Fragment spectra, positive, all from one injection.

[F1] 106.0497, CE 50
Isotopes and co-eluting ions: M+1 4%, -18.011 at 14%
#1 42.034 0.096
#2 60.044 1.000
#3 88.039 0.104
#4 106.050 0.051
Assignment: [M+H]+ of C3H7NO3, probably SERINE, NC(CO)C(=O)O. It comes off at 671 s.
Peak assignments: m/z 42.034 C2H4N+ (loss of CH2O2 + H2O) | m/z 60.044 C2H6NO+ (loss of CH2O2) | m/z 88.039 C3H6NO2+ (loss of H2O) | m/z 106.050 C3H8NO3+ precursor
Ranked candidates for C3H7NO3 [M+H]+: 0.72 SERINE, NC(CO)C(=O)O | 0.28 not listed

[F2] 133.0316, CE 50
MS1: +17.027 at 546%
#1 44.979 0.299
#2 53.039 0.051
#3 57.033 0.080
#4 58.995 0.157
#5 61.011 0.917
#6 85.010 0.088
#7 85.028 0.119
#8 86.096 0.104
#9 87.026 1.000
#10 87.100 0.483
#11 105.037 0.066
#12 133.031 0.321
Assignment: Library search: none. No confident formula. Neutral losses: CH2O2 to 87.026, CH4S to 85.028. Small ions: 85.028 C4H5O2+, 57.033 C3H5O+, 53.039 C4H5+. It comes off at 671 s.

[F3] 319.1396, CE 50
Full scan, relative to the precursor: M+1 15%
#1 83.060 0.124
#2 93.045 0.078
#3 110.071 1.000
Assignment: [M+H]+ of C15H18N4O4; a weak lead is histidyltyrosine, NC(Cc1cnc[nH]1)C(=O)NC(Cc1ccc(O)cc1)C(=O)O or something close to it. Class: Carboxylic acids and derivatives. It comes off at 672 s.
Peak assignments: m/z 83.060 C4H7N2+ | m/z 93.045 C5H5N2+ | m/z 110.071 C5H8N3+
Ranked candidates for C15H18N4O4 [M+H]+: 0.34 histidyltyrosine, NC(Cc1cnc[nH]1)C(=O)NC(Cc1ccc(O)cc1)C(=O)O | 0.66 not listed

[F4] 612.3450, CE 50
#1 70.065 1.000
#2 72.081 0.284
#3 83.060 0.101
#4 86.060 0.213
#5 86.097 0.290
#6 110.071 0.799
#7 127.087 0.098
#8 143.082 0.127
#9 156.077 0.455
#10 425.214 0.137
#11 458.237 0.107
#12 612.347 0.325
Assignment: Likely formula C26H45N9O8 ([M+H]+, ion C26H46N9O8+). Class: Polypeptides. The spectrum may be mixed. It comes off at 672 s.
Peak assignments: m/z 70.065 C4H8N+ | m/z 72.081 C4H10N+ | m/z 83.060 C4H7N2+ | m/z 86.060 C4H8NO+ | m/z 86.097 C5H12N+ | m/z 110.071 C5H8N3+ | m/z 127.087 C6H11N2O+ | m/z 143.082 C6H11N2O2+ | m/z 156.077 C6H10N3O2+ | m/z 425.214 C18H29N6O6+ | m/z 458.237 C20H34N4O8+• | m/z 612.347 C26H46N9O8+ precursor

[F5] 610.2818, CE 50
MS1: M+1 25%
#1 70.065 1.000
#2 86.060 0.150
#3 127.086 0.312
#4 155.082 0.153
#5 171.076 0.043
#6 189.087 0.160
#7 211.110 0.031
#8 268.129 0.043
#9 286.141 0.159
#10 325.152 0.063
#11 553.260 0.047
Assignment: [M+H]+ of C26H39N7O10; a weak lead is NCC(=O)N1CCCC1C(=O)N1CC(O)CC1C(=O)NCC(=O)N1CCCC1C(=O)N1CC(O)CC1C(=O)NCC(=O)O or something close to it. Class: Carboxylic acids and derivatives. It comes off at 673 s.
Peak assignments: m/z 70.065 C4H8N+ | m/z 86.060 C4H8NO+ | m/z 127.086 C6H11N2O+ | m/z 155.082 C7H11N2O2+ | m/z 171.076 C7H11N2O3+ | m/z 189.087 C7H13N2O4+ | m/z 286.141 C13H16N7O+ | m/z 553.260 C24H37N6O9+ (loss of C2H3NO)
Ranked candidates for C26H39N7O10 [M+H]+: 0.56 NCC(=O)N1CCCC1C(=O)N1CC(O)CC1C(=O)NCC(=O)N1CCCC1C(=O)N1CC(O)CC1C(=O)NCC(=O)O | 0.44 not listed

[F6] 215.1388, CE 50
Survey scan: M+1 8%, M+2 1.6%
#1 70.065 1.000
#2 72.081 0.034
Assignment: Likely H-Pro-Val-OH, CC(C)C(NC(=O)C1CCCN1)C(=O)O or a close isomer (C10H18N2O3, [M+H]+). It comes off at 671 s.
Peak assignments: m/z 70.065 C4H8N+
Ranked candidates for C10H18N2O3 [M+H]+: 0.78 H-Pro-Val-OH, CC(C)C(NC(=O)C1CCCN1)C(=O)O | 0.22 not listed

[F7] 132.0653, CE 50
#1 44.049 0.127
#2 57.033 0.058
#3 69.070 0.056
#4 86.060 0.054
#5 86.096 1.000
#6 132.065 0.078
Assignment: The ion is C5H10NO3+. Some main peaks are unassigned, so the spectrum may be mixed. The spectrum may be mixed. It comes off at 673 s.

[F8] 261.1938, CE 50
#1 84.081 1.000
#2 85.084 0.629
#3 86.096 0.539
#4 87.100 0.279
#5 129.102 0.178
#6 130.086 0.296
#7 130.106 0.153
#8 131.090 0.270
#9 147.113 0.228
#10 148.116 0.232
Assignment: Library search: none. No confident formula. Small ions: 147.113 C6H15N2O2+, 130.086 C6H12NO2+, 129.102 C6H13N2O+, 86.096 C5H12N+, 84.081 C5H10N+. Commonly read as 86.096 (leucine or isoleucine immonium), 84.081 (lysine or pipecolate immonium), though other structures fit. The spectrum may be mixed. It comes off at 671 s.

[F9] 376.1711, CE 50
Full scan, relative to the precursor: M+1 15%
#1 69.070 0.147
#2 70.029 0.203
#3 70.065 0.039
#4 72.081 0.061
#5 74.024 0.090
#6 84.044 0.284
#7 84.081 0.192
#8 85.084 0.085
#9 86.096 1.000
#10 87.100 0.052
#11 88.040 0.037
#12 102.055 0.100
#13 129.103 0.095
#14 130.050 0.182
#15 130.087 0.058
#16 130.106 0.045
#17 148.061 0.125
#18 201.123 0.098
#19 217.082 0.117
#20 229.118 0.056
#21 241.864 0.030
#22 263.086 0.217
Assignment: Likely formula C15H25N3O8 ([M+H]+, ion C15H26N3O8+). It comes off at 671 s.
Peak assignments: m/z 69.070 C5H9+ | m/z 70.029 C3H4NO+ | m/z 72.081 C4H10N+ | m/z 74.024 C2H4NO2+ | m/z 84.044 C4H6NO+ | m/z 84.081 C5H10N+ | m/z 86.096 C5H12N+ | m/z 102.055 C4H8NO2+ | m/z 129.103 C6H13N2O+ | m/z 130.050 C5H8NO3+ | m/z 130.087 C6H12NO2+ | m/z 148.061 C5H10NO4+ | m/z 201.123 C9H17N2O3+ | m/z 217.082 C8H13N2O5+ | m/z 229.118 C10H17N2O4+ | m/z 263.086 C9H15N2O7+
Ranked candidates for C15H25N3O8 [M+H]+: 0.13 Leu-Asp-Glu, CC(C)CC(N)C(=O)NC(CC(=O)O)C(=O)NC(CCC(=O)O)C(=O)O | 0.08 Ile-Asp-Glu, CCC(C)C(N)C(=O)NC(CC(=O)O)C(=O)NC(CCC(=O)O)C(=O)O | 0.79 not listed

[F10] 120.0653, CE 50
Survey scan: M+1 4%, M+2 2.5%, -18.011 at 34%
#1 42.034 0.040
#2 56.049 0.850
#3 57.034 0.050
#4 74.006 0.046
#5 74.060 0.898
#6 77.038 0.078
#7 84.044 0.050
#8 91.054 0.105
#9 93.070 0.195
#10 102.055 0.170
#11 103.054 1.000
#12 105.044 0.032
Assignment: The ion is C4H10NO3+. May be an in-source fragment. It comes off at 672 s.
Peak assignments: m/z 42.034 C2H4N+ (loss of C2H6O3) | m/z 56.049 C3H6N+ (loss of CH2O2 + H2O) | m/z 57.034 C3H5O+ (loss of CH5NO2) | m/z 74.060 C3H8NO+ (loss of CH2O2) | m/z 84.044 C4H6NO+ (loss of 2 H2O) | m/z 102.055 C4H8NO2+ (loss of H2O)

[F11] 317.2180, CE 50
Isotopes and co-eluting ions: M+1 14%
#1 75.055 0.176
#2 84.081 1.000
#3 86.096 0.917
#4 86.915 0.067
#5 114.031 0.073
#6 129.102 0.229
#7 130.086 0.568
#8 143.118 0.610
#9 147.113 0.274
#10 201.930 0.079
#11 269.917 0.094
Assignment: [M+H]+ of C14H28N4O4; a weak lead is glycylisoleucyllysine, CCC(C)C(NC(=O)CN)C(=O)NC(CCCCN)C(=O)O or something close to it. Class: Polypeptides. It comes off at 674 s.
Peak assignments: m/z 75.055 C2H7N2O+ | m/z 84.081 C5H10N+ | m/z 86.096 C5H12N+ | m/z 129.102 C6H13N2O+ | m/z 130.086 C6H12NO2+ | m/z 143.118 C7H15N2O+ | m/z 147.113 C6H15N2O2+
Ranked candidates for C14H28N4O4 [M+H]+: 0.09 glycylisoleucyllysine, CCC(C)C(NC(=O)CN)C(=O)NC(CCCCN)C(=O)O | 0.04 glycylleucyllysine, CC(C)CC(NC(=O)CN)C(=O)NC(CCCCN)C(=O)O | 0.87 not listed

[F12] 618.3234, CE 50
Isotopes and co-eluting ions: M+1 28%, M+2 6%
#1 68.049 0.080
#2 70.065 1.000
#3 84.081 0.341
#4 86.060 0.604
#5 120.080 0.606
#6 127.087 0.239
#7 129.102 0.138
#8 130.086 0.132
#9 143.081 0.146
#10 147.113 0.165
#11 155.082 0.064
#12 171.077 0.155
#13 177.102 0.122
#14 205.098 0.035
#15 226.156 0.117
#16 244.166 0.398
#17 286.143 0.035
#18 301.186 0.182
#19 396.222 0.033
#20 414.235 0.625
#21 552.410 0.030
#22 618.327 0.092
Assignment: Likely NCCCCC(NC(=O)C1CCCN1C(=O)CNC(=O)C1CC(O)CN1C(=O)C(Cc1ccccc1)NC(=O)CN)C(=O)O or a close isomer (C29H43N7O8, [M+H]+). It comes off at 673 s.
Peak assignments: m/z 68.049 C4H6N+ | m/z 70.065 C4H8N+ | m/z 84.081 C5H10N+ | m/z 86.060 C4H8NO+ | m/z 120.080 C8H10N+ | m/z 127.087 C6H11N2O+ | m/z 129.102 C6H13N2O+ | m/z 130.086 C6H12NO2+ | m/z 143.081 C6H11N2O2+ | m/z 147.113 C6H15N2O2+ | m/z 155.082 C7H11N2O2+ | m/z 171.077 C7H11N2O3+ | m/z 177.102 C10H13N2O+ | m/z 244.166 C11H22N3O3+ | m/z 301.186 C11H23N7O3+• | m/z 414.235 C18H32N5O6+ | m/z 618.327 C29H44N7O8+ precursor
Ranked candidates for C29H43N7O8 [M+H]+: 0.75 NCCCCC(NC(=O)C1CCCN1C(=O)CNC(=O)C1CC(O)CN1C(=O)C(Cc1ccccc1)NC(=O)CN)C(=O)O | 0.25 not listed

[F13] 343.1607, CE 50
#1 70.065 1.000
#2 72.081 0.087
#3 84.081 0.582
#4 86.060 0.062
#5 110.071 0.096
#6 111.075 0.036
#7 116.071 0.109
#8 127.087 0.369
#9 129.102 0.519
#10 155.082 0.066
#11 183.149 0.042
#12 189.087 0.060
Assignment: Likely formula C14H22N4O6 ([M+H]+, ion C14H23N4O6+). The spectrum may be mixed. It comes off at 671 s.
Peak assignments: m/z 70.065 C4H8N+ | m/z 72.081 C4H10N+ | m/z 84.081 C5H10N+ | m/z 86.060 C4H8NO+ | m/z 110.071 C5H8N3+ | m/z 116.071 C5H10NO2+ | m/z 127.087 C6H11N2O+ | m/z 129.102 C6H13N2O+ | m/z 155.082 C7H11N2O2+ | m/z 183.149 C10H19N2O+ | m/z 189.087 C7H13N2O4+
Ranked candidates for C14H22N4O6 [M+H]+: 0.10 NCC(=O)N1CCCC1C(=O)NCC(=O)N1CC(O)CC1C(=O)O | 0.07 NCC(=O)N1CCCC1C(=O)N1CC(O)CC1C(=O)NCC(=O)O (in silico) | 0.83 not listed

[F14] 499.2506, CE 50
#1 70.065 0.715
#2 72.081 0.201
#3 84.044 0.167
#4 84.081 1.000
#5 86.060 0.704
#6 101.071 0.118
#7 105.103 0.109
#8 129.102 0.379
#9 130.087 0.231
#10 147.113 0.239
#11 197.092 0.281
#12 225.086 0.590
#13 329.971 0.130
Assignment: Likely formula C21H34N6O8 ([M+H]+, ion C21H35N6O8+). It comes off at 672 s.
Peak assignments: m/z 70.065 C4H8N+ | m/z 72.081 C4H10N+ | m/z 84.044 C4H6NO+ | m/z 84.081 C5H10N+ | m/z 86.060 C4H8NO+ | m/z 101.071 C4H9N2O+ | m/z 105.103 C4H13N2O+ | m/z 129.102 C6H13N2O+ | m/z 130.087 C6H12NO2+ | m/z 147.113 C6H15N2O2+ | m/z 197.092 C9H13N2O3+ | m/z 225.086 C8H11N5O3+•

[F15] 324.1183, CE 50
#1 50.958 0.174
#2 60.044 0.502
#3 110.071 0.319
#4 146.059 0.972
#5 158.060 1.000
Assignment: Likely formula C14H17N3O6 ([M+H]+, ion C14H18N3O6+). Class: Carboxylic acids and derivatives. A better scan would help confirm this. It comes off at 673 s.
Peak assignments: m/z 60.044 C2H6NO+ | m/z 110.071 C5H8N3+ | m/z 146.059 C9H8NO+ | m/z 158.060 C10H8NO+
Ranked candidates for C14H17N3O6 [M+H]+: 0.11 NC(CO)C(=O)NC(CC1(O)C(=O)Nc2ccccc21)C(=O)O (in silico) | 0.89 not listed

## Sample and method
Organism: Escherichia coli
Mass spectrometer: Thermo Orbitrap Exploris 240
Sample: dose: 4x MIC; strain: clinical isolate; time: 0 h; material: culture supernatant
Data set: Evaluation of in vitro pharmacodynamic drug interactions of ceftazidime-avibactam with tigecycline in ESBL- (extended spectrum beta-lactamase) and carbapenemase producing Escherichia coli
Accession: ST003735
